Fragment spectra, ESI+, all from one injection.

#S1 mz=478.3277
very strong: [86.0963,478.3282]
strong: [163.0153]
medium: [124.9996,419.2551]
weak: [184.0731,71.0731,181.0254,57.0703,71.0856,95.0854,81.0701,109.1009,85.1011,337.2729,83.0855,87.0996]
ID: Likely the lipid LPC 16:0 (C24H50NO7P, [M+H-H2O]+). Eluted at 6.2 min.
Peak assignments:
- m/z 57.0703 C4H9+
- m/z 71.0856 C5H11+
- m/z 81.0701 C6H9+
- m/z 86.0963 C5H12N+
- m/z 95.0854 C7H11+
- m/z 109.1009 C8H13+
- m/z 124.9996 C2H6O4P+
- m/z 163.0153 C5H8O4P+
- m/z 181.0254 C5H10O5P+
- m/z 184.0731 C5H15NO4P+
- m/z 419.2551 C21H40O6P+
- m/z 478.3282 precursor

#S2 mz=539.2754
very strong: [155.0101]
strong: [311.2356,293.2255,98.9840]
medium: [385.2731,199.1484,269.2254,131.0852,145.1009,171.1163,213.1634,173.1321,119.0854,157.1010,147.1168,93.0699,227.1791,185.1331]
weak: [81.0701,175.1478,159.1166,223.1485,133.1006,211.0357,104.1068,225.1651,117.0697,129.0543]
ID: Ion formula probably C28H44O8P+. This ion alone may not settle the call. Eluted at 6.3 min.
Peak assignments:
- m/z 81.0701 C6H9+
- m/z 93.0699 C7H9+
- m/z 98.9840 H4O4P+
- m/z 117.0697 C9H9+
- m/z 119.0854 C9H11+
- m/z 129.0543 C6H9O3+
- m/z 131.0852 C10H11+
- m/z 133.1006 C10H13+
- m/z 145.1009 C11H13+
- m/z 147.1168 C11H15+
- m/z 155.0101 C3H8O5P+
- m/z 157.1010 C12H13+
- m/z 159.1166 C12H15+
- m/z 171.1163 C13H15+
- m/z 173.1321 C13H17+
- m/z 175.1478 C13H19+
- m/z 185.1331 C14H17+
- m/z 199.1484 C15H19+
- m/z 211.0357 C6H12O6P+
- m/z 213.1634 C16H21+
- m/z 223.1485 C17H19+
- m/z 227.1791 C17H23+
- m/z 269.2254 C20H29+
- m/z 293.2255 C22H29+
- m/z 311.2356 C22H31O+
- m/z 385.2731 C25H37O3+

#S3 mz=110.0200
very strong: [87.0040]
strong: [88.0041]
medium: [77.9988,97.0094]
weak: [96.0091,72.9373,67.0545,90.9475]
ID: Probably not a sample metabolite as such: magnesium adduct ion, MgC2H4N3O+. Eluted at 6.3 min.

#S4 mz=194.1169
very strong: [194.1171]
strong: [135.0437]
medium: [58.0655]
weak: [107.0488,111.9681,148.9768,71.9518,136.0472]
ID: Tentatively (4-carboxyphenyl)methyl-trimethylazanium, C[N+](C)(C)Cc1ccc(C(=O)O)cc1 (C11H16NO2, [M]+). Eluted at 6.3 min.
Ranked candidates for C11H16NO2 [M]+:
- (4-carboxyphenyl)methyl-trimethylazanium, C[N+](C)(C)Cc1ccc(C(=O)O)cc1, p=0.58
- (3-carboxyphenyl)methyl-trimethylazanium, C[N+](C)(C)Cc1cccc(C(=O)O)c1, p=0.06
- something else, p=0.36
Peak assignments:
- m/z 58.0655 C3H8N+
- m/z 107.0488 C7H7O+
- m/z 135.0437 C8H7O2+
- m/z 194.1171 precursor

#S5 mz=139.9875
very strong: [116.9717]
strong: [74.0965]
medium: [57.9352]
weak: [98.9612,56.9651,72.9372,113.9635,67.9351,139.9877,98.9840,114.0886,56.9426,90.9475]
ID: Reads as inorganic or metal-containing ion. Eluted at 6.3 min.

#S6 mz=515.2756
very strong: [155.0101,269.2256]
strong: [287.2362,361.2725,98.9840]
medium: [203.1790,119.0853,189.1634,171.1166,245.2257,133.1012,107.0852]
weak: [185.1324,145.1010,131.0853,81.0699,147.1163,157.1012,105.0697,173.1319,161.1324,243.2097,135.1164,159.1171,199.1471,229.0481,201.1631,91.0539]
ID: Ion formula probably C26H44O8P+. Eluted at 6.3 min.
Peak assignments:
- m/z 81.0699 C6H9+
- m/z 91.0539 C7H7+
- m/z 98.9840 H4O4P+
- m/z 105.0697 C8H9+
- m/z 107.0852 C8H11+
- m/z 119.0853 C9H11+
- m/z 131.0853 C10H11+
- m/z 133.1012 C10H13+
- m/z 135.1164 C10H15+
- m/z 145.1010 C11H13+
- m/z 147.1163 C11H15+
- m/z 155.0101 C3H8O5P+
- m/z 157.1012 C12H13+
- m/z 159.1171 C12H15+
- m/z 161.1324 C12H17+
- m/z 171.1166 C13H15+
- m/z 173.1319 C13H17+
- m/z 185.1324 C14H17+
- m/z 189.1634 C14H21+
- m/z 199.1471 C15H19+
- m/z 201.1631 C15H21+
- m/z 203.1790 C15H23+
- m/z 243.2097 C18H27+
- m/z 245.2257 C18H29+
- m/z 269.2256 C20H29+
- m/z 287.2362 C20H31O+
- m/z 361.2725 C23H37O3+

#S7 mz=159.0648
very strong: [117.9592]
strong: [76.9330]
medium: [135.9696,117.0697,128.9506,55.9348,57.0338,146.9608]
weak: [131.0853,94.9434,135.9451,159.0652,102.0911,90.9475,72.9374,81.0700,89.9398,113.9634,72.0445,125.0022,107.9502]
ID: Ion formula probably C7H11O4+. A better scan would help confirm this. Some main peaks are unassigned, so the spectrum may be mixed. Eluted at 6.3 min.

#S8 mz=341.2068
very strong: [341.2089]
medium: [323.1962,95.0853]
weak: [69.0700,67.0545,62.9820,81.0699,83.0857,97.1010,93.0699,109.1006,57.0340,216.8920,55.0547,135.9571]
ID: Ion formula probably C20H30NaO3+. A better scan would help confirm this. Eluted at 6.3 min.
Ranked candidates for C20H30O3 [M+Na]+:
- Taylor D, CC1C(=O)C2=CC1CCC(=O)C1(C)CCCC(C)(C)C1CC2O, p=0.14
- something else, p=0.86
Peak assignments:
- m/z 55.0547 C4H7+
- m/z 57.0340 C3H5O+
- m/z 67.0545 C5H7+
- m/z 69.0700 C5H9+
- m/z 81.0699 C6H9+
- m/z 83.0857 C6H11+
- m/z 93.0699 C7H9+
- m/z 95.0853 C7H11+
- m/z 97.1010 C7H13+
- m/z 109.1006 C8H13+
- m/z 341.2089 precursor

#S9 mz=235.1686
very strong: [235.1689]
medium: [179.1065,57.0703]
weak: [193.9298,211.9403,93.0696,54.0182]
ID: [M+H]+ of C15H22O2, probably 3,5-Ditert-butyl-4-hydroxybenzaldehyde, CC(C)(C)c1cc(C=O)cc(C(C)(C)C)c1O. Eluted at 6.3 min.
Ranked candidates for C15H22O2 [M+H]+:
- 3,5-Ditert-butyl-4-hydroxybenzaldehyde, CC(C)(C)c1cc(C=O)cc(C(C)(C)C)c1O, p=0.76
- 3,5-Di-tert-butylsalicylaldehyde, CC(C)(C)c1cc(C=O)c(O)c(C(C)(C)C)c1, p=0.11
- something else, p=0.13
Peak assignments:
- m/z 57.0703 C4H9+
- m/z 93.0696 C7H9+
- m/z 179.1065 C11H15O2+
- m/z 235.1689 precursor

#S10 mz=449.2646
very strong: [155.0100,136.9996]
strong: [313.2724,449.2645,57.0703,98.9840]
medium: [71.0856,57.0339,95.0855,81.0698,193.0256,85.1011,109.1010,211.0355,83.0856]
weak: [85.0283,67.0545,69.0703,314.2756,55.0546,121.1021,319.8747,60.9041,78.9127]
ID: Small ions: 109.1010 C8H13+, 95.0855 C7H11+, 85.1011 C6H13+, 85.0283 C4H5O2+, 83.0856 C6H11+, 81.0698 C6H9+, 71.0856 C5H11+, 57.0703 C4H9+, 57.0339 C3H5O+. Tentative formulas, best first: C22H42O7P+, score 0.36. Eluted at 6.4 min.

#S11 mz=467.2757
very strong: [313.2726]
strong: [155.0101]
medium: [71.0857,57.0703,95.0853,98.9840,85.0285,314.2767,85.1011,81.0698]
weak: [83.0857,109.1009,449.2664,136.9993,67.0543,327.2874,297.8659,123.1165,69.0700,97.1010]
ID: Ion formula probably C22H44O8P+. Likely class: Glycerophospholipids. Eluted at 6.4 min.
Peak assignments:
- m/z 57.0703 C4H9+
- m/z 71.0857 C5H11+
- m/z 81.0698 C6H9+
- m/z 83.0857 C6H11+
- m/z 85.0285 C4H5O2+
- m/z 85.1011 C6H13+
- m/z 95.0853 C7H11+
- m/z 98.9840 H4O4P+
- m/z 109.1009 C8H13+
- m/z 136.9993 C3H6O4P+
- m/z 155.0101 C3H8O5P+
- m/z 313.2726 C19H37O3+
- m/z 449.2664 C22H42O7P+

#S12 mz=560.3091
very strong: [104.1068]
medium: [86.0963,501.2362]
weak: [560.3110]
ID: Likely the lipid LPC 18:1 (C26H52NO7P, [M+K]+). Eluted at 6.4 min.
Peak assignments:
- m/z 86.0963 C5H12N+
- m/z 104.1068 C5H14NO+
- m/z 501.2362 C23H43KO7P+
- m/z 560.3110 precursor

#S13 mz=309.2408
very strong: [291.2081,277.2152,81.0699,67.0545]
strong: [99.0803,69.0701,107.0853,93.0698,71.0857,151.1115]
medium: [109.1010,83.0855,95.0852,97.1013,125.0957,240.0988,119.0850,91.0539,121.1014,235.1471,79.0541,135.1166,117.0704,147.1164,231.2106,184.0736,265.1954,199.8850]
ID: Ion formula probably C19H33O3+. Eluted at 6.4 min.
Peak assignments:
- m/z 67.0545 C5H7+
- m/z 69.0701 C5H9+
- m/z 71.0857 C5H11+
- m/z 79.0541 C6H7+
- m/z 81.0699 C6H9+
- m/z 83.0855 C6H11+
- m/z 91.0539 C7H7+
- m/z 93.0698 C7H9+
- m/z 95.0852 C7H11+
- m/z 97.1013 C7H13+
- m/z 99.0803 C6H11O+
- m/z 107.0853 C8H11+
- m/z 109.1010 C8H13+
- m/z 117.0704 C9H9+
- m/z 119.0850 C9H11+
- m/z 121.1014 C9H13+
- m/z 125.0957 C8H13O+
- m/z 135.1166 C10H15+
- m/z 147.1164 C11H15+
- m/z 151.1115 C10H15O+
- m/z 231.2106 C17H27+
- m/z 277.2152 C18H29O2+

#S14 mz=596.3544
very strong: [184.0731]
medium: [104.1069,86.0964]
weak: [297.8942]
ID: Likely the lipid PC 20:1;O2 (C28H54NO10P, [M+H]+). Eluted at 6.4 min.
Peak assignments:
- m/z 86.0964 C5H12N+
- m/z 104.1069 C5H14NO+
- m/z 184.0731 C5H15NO4P+

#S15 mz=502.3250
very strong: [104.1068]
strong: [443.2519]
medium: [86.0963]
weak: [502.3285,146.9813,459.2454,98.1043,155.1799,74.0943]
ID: Ion C24H50NNaO6P+, likely [M+Na]+ of C24H50NO6P; structure open. Likely class: Glycerophospholipids. Eluted at 6.4 min.
Peak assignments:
- m/z 86.0963 C5H12N+
- m/z 104.1068 C5H14NO+
- m/z 146.9813 C2H5NaO4P+
- m/z 443.2519 C21H41NaO6P+
- m/z 502.3285 precursor

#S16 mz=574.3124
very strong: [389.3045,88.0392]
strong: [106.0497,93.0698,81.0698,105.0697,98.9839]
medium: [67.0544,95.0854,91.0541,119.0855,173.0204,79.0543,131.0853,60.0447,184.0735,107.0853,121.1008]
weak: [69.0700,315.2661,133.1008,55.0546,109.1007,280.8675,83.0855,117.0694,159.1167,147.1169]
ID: Tentatively the lipid LPS 22:4 (C28H48NO9P, [M+H]+). Eluted at 6.4 min.
Peak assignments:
- m/z 55.0546 C4H7+
- m/z 60.0447 C2H6NO+
- m/z 67.0544 C5H7+
- m/z 69.0700 C5H9+
- m/z 79.0543 C6H7+
- m/z 81.0698 C6H9+
- m/z 83.0855 C6H11+
- m/z 88.0392 C3H6NO2+
- m/z 91.0541 C7H7+
- m/z 93.0698 C7H9+
- m/z 95.0854 C7H11+
- m/z 98.9839 H4O4P+
- m/z 105.0697 C8H9+
- m/z 106.0497 C3H8NO3+
- m/z 107.0853 C8H11+
- m/z 109.1007 C8H13+
- m/z 117.0694 C9H9+
- m/z 119.0855 C9H11+
- m/z 121.1008 C9H13+
- m/z 131.0853 C10H11+
- m/z 133.1008 C10H13+
- m/z 147.1169 C11H15+
- m/z 159.1167 C12H15+
- m/z 173.0204 C3H10O6P+
- m/z 184.0735 C5H15NO4P+
- m/z 389.3045 C25H41O3+

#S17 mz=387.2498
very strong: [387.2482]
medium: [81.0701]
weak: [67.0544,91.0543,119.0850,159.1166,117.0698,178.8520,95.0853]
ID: Ion formula probably C22H36NaO4+. A better scan would help confirm this. Eluted at 6.5 min.
Peak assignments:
- m/z 67.0544 C5H7+
- m/z 81.0701 C6H9+
- m/z 91.0543 C7H7+
- m/z 95.0853 C7H11+
- m/z 117.0698 C9H9+
- m/z 119.0850 C9H11+
- m/z 159.1166 C12H15+
- m/z 387.2482 precursor

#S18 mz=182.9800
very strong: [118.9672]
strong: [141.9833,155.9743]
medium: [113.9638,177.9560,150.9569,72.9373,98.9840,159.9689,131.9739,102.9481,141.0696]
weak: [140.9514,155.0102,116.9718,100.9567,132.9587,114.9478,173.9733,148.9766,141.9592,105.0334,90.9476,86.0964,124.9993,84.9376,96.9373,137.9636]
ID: Reads as inorganic or metal-containing ion. Eluted at 6.5 min.

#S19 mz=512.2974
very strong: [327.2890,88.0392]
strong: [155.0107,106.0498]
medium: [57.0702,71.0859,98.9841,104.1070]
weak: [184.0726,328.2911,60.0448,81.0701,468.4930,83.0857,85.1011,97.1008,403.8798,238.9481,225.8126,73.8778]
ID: Tentatively the lipid LPS 17:0 (C23H46NO9P, [M+H]+). Eluted at 6.5 min.
Peak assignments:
- m/z 57.0702 C4H9+
- m/z 60.0448 C2H6NO+
- m/z 71.0859 C5H11+
- m/z 81.0701 C6H9+
- m/z 83.0857 C6H11+
- m/z 85.1011 C6H13+
- m/z 88.0392 C3H6NO2+
- m/z 97.1008 C7H13+
- m/z 98.9841 H4O4P+
- m/z 104.1070 C5H14NO+
- m/z 106.0498 C3H8NO3+
- m/z 155.0107 C3H8O5P+
- m/z 184.0726 C5H15NO4P+
- m/z 327.2890 C20H39O3+

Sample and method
Organism or sample type: Mus musculus
Mass spectrometer: Q Exactive
Preparation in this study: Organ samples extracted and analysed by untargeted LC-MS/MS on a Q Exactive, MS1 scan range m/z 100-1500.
Sample metadata: sex: female; material: lung
Data set: ABX 3D Mouse Plates 22-28
